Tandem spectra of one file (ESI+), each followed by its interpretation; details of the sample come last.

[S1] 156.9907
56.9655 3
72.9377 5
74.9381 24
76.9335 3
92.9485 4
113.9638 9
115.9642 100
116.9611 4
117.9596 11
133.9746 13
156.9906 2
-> Likely inorganic or metal-containing ion. (p = 0.80). Elutes at 2026 s.

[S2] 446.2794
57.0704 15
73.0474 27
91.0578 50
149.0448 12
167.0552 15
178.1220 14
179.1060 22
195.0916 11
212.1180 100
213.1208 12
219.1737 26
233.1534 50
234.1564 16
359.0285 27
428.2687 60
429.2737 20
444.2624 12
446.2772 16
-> Mass differences fit H2O to 428.2687. Fragments with one fitting formula: 149.0448 C5H9O5+. Elutes at 2016 s.

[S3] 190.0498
105.9632 34
119.0855 2
121.0287 2
128.0191 6
133.1009 2
149.0231 100 C8H5O3+ loss of C2H3N
149.9527 10
150.0266 9
167.0548 2
167.9633 4
-> Best ion formula, uncertain: C10H8NO3+. (p = 0.53). Elutes at 2027 s.

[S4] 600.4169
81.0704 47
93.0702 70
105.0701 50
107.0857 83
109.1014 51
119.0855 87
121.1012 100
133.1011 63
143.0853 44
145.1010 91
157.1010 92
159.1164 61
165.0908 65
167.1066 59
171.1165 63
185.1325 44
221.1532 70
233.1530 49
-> Fragments with one fitting formula: 157.1010 C12H13+, 145.1010 C11H13+, 143.0853 C11H11+, 133.1011 C10H13+, 121.1012 C9H13+, 119.0855 C9H11+, 109.1014 C8H13+, 107.0857 C8H11+, 105.0701 C8H9+, 93.0702 C7H9+, 81.0704 C6H9+. Elutes at 2013 s.

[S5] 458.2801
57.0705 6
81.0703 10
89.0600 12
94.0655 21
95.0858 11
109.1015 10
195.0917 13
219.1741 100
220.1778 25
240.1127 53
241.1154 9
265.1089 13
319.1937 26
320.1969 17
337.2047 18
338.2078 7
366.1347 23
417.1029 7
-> Fragments with one fitting formula: 109.1015 C8H13+, 95.0858 C7H11+, 94.0655 C6H8N+, 89.0600 C4H9O2+, 81.0703 C6H9+. Elutes at 2040 s.

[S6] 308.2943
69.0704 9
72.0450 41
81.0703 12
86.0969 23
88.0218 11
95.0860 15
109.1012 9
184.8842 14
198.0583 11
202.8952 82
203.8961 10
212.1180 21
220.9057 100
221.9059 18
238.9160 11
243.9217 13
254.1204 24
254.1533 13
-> Best ion formula, uncertain: C20H38NO+. Some main peaks are unassigned, so the spectrum may be mixed. Elutes at 2021 s.

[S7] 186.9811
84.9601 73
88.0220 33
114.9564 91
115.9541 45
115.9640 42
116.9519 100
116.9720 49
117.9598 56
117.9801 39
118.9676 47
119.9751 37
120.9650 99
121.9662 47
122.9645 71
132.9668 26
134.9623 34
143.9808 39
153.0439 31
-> Likely inorganic or metal-containing ion. (p = 0.80). Elutes at 2026 s.

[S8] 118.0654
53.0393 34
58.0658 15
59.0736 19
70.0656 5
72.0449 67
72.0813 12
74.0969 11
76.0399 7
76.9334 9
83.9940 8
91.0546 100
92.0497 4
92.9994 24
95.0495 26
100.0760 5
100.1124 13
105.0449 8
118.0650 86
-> Composition C8H8N+; not identified further. Elutes at 2031 s.

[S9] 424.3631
57.0706 19 C4H9+
67.0546 4 C5H7+
69.0703 4 C5H9+
71.0861 17 C5H11+
81.0704 10 C6H9+
85.1017 12 C6H13+
89.0601 100
90.0633 5
95.0858 11 C7H11+
109.1013 8 C8H13+
121.1011 4 C9H13+
123.1169 5 C9H15+
133.0858 50
137.1323 4 C10H17+
177.1118 7
212.1179 5
239.1488 9 C10H23O6+
317.1781 6
-> Likely Laureth-5, CCCCCCCCCCCCOCCOCCOCCOCCOCCO or a close isomer (C22H46O6, [M+NH4]+). Likely class: Organooxygen compounds. (p = 0.89). Elutes at 2018 s.
Possible structures for C22H46O6 [M+NH4]+ (probability): Laureth-5, CCCCCCCCCCCCOCCOCCOCCOCCOCCO, p=0.33; CCCCCC(C)CCCCCOCCOCCOCCOCCOCCO, p=0.07; CCCCCCCCC(C)CCOCCOCCOCCOCCOCCO, p=0.06; CCCCCCC(C)CCCCOCCOCCOCCOCCOCCO, p=0.03; something else, p=0.51

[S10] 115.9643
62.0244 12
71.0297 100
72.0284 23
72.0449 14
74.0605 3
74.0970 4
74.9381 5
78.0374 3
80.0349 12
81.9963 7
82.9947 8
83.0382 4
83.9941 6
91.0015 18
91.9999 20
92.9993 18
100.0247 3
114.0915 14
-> No confident match or formula. Elutes at 2035 s.

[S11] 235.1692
57.0706 16 C4H9+
81.0702 1 C6H9+
83.9300 1
95.0857 1 C7H11+
104.0708 1
109.9585 1
121.1014 1 C9H13+
123.0441 1
125.9642 1
153.9484 1
154.9667 2
172.9772 4
179.1064 24 C11H15O2+ loss of C4H8
180.1100 3
195.0887 1
213.0113 3
233.1531 1
235.1688 100 C15H23O2+ precursor
-> [M+H]+ of C15H22O2; a weak lead is 3,5-Ditert-butyl-4-hydroxybenzaldehyde, CC(C)(C)c1cc(C=O)cc(C(C)(C)C)c1O or something close to it. (p = 0.55). Elutes at 2036 s.
Possible structures for C15H22O2 [M+H]+ (probability): 3,5-Ditert-butyl-4-hydroxybenzaldehyde, CC(C)(C)c1cc(C=O)cc(C(C)(C)C)c1O, p=0.42; 3,5-Di-tert-butylsalicylaldehyde, CC(C)(C)c1cc(C=O)c(O)c(C(C)(C)C)c1, p=0.06; something else, p=0.52

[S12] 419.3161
57.0706 68 C4H9+
69.0705 15 C5H9+
71.0861 100 C5H11+
81.0705 24 C6H9+
83.0861 14 C6H11+
85.1016 46 C6H13+
95.0858 25 C7H11+
106.0654 15
109.0650 12 C7H9O+
109.1013 14 C8H13+
116.0532 18
121.1015 10 C9H13+
123.1170 10 C9H15+
133.1012 12 C10H13+
149.0232 66 C8H5O3+
155.0102 46
212.1179 12
317.1789 19
-> Likely formula C26H42O4 ([M+H]+, ion C26H43O4+). (p = 0.75). Elutes at 2031 s.
Possible structures for C26H42O4 [M+H]+ (probability): Maxacalcitol, C=C1C(=CC=C2CCCC3(C)C2CCC3C(C)OCCC(C)(C)O)CC(O)CC1O, p=0.34; Diisononyl phthalate, CC(C)CCCCCCOC(=O)c1ccccc1C(=O)OCCCCCCC(C)C, p=0.06; something else, p=0.60

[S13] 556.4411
57.0707 12 C4H9+
71.0860 7 C5H11+
81.0704 11 C6H9+
85.1015 6 C6H13+
87.0444 6 C4H7O2+
89.0601 100 C4H9O2+
95.0857 10 C7H11+
102.0917 13
109.1008 4 C8H13+
123.1170 24 C9H15+
133.0859 50 C6H13O3+
177.1119 8 C8H17O4+
219.1743 21 C15H23O+
283.2634 16 C18H35O2+
284.2658 6
340.3208 47
341.3243 27
355.0700 6
-> Likely formula C28H58O9 ([M+NH4]+, ion C28H62NO9+). Likely class: Organooxygen compounds. (p = 0.90). Elutes at 2017 s.
Possible structures for C28H58O9 [M+NH4]+ (probability): Octaethylene glycol monododecyl ether, CCCCCCCCCCCCOCCOCCOCCOCCOCCOCCOCCOCCO, p=0.49; something else, p=0.51

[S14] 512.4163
57.0706 17 C4H9+
67.0547 8 C5H7+
69.0702 7 C5H9+
71.0860 9 C5H11+
81.0702 14 C6H9+
85.1016 7 C6H13+
89.0601 100 C4H9O2+
95.0858 9 C7H11+
97.1014 8 C7H13+
109.1013 8 C8H13+
116.1071 6
121.1009 6 C9H13+
133.0859 62 C6H13O3+
177.1118 10 C8H17O4+
212.1180 7
219.1741 29 C15H23O+
296.1384 8
317.1784 8
-> Best ion formula, uncertain: C26H58NO8+. (p = 0.68). Elutes at 2037 s.
Possible structures for C26H54O8 [M+NH4]+ (probability): Dodecylheptaglycol, CCCCCCCCCCCCOCCOCCOCCOCCOCCOCCOCCO, p=0.35; something else, p=0.65

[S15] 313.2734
57.0341 20 C3H5O+
57.0706 100 C4H9+
67.0547 17 C5H7+
69.0705 26 C5H9+
71.0861 79 C5H11+
81.0704 31 C6H9+
83.0863 27 C6H11+
84.9604 25
85.1016 38 C6H13+
95.0859 48 C7H11+
97.1015 22 C7H13+
99.0806 19 C6H11O+
109.1012 29 C8H13+
157.0647 30
219.1741 17
249.9177 18
267.9289 31
313.2737 34 C19H37O3+ precursor
-> Likely the lipid MG 16:0 (C19H38O4, [M+H-H2O]+). (p = 0.85). Elutes at 2037 s.

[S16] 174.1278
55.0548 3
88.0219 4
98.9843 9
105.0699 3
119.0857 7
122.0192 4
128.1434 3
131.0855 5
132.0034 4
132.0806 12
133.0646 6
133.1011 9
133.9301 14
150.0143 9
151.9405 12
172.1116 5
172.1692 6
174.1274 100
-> Mass differences fit C3H6 to 132.0806. Fragments with one fitting formula: 133.1011 C10H13+, 132.0806 C9H10N+, 131.0855 C10H11+, 119.0857 C9H11+, 105.0699 C8H9+. Elutes at 2034 s.

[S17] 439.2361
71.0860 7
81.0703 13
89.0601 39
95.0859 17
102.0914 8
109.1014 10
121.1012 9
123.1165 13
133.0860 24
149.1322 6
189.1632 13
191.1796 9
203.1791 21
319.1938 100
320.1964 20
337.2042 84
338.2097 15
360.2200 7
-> Fragments with one fitting formula: 149.1322 C11H17+, 133.0860 C6H13O3+, 123.1165 C9H15+, 121.1012 C9H13+, 109.1014 C8H13+, 102.0914 C5H12NO+, 95.0859 C7H11+, 89.0601 C4H9O2+, 81.0703 C6H9+, 71.0860 C5H11+. Often a marker: 133.0860 (polyethylene glycol unit), 89.0601 (polyethylene glycol unit); isomers are possible. Elutes at 2036 s.

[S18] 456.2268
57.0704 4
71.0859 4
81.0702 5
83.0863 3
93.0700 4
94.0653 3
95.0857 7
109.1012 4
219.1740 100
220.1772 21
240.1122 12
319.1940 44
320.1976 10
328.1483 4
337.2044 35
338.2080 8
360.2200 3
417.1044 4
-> Fragments with one fitting formula: 95.0857 C7H11+, 81.0702 C6H9+. Elutes at 2032 s.

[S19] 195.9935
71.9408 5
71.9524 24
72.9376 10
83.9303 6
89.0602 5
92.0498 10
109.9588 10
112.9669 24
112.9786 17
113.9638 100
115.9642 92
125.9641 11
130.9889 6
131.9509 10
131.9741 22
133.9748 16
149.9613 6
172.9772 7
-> Likely inorganic or metal-containing ion. (p = 0.80). Elutes at 2037 s.

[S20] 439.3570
81.0702 22 C6H9+
89.0601 56
95.0859 36 C7H11+
102.0915 18
109.1014 26 C8H13+
121.1014 16 C9H13+
123.1170 22 C9H15+
133.0858 39
133.1011 12 C10H13+
135.1167 15 C10H15+
147.1167 14 C11H15+
189.1635 38 C14H21+
191.1794 40 C14H23+
203.1791 61 C15H23+
319.1937 100
320.1964 21
337.2043 83
338.2079 17
-> Composition C30H47O2+; not identified further. Likely class: Prenol lipids. (p = 0.97). Elutes at 2020 s.

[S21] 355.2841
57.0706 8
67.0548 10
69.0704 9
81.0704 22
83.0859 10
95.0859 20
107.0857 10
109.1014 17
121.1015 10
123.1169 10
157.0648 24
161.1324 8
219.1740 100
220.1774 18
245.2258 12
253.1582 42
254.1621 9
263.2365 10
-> Likely formula C21H38O4 ([M+H]+, ion C21H39O4+). Some main peaks are unassigned, so the spectrum may be mixed. Elutes at 2032 s.

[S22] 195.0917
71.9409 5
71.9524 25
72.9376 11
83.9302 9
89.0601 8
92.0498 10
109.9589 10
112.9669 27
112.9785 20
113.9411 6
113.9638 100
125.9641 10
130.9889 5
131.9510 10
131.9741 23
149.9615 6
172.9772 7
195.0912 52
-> Composition C13H11N2+; not identified further. May be an in-source fragment. Some main peaks are unassigned, so the spectrum may be mixed. Elutes at 2040 s.

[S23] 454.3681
57.0705 3
81.0701 3
89.0601 6
93.0700 2
95.0859 4 C7H11+
109.1012 3
133.0857 4
213.1211 3
219.1740 100 C15H23O+
220.1774 16
237.1474 3
319.1947 14
326.1330 2
328.1472 3
337.2047 12
-> Best ion formula, uncertain: C30H48NO2+. (p = 0.51). Elutes at 2019 s.

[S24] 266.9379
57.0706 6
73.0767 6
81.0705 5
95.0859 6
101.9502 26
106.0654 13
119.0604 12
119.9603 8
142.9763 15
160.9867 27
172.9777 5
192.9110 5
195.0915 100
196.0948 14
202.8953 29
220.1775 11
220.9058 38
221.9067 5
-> Unassigned. Elutes at 2039 s.

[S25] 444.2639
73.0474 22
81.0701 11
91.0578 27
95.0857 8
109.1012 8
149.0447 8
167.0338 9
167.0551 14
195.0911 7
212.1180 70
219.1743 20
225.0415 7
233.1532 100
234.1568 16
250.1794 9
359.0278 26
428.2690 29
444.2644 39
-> Fragments with one fitting formula: 167.0338 C8H7O4+, 149.0447 C5H9O5+, 109.1012 C8H13+, 95.0857 C7H11+, 81.0701 C6H9+. Elutes at 2022 s.

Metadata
Organism or sample type: Nelumbo nucifera
Mass spectrometer: Q Exactive
Study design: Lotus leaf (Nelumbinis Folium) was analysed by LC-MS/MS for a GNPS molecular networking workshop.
Run details: material: leaf; method: Q Exactive
Project: Workshop molecular network
Repository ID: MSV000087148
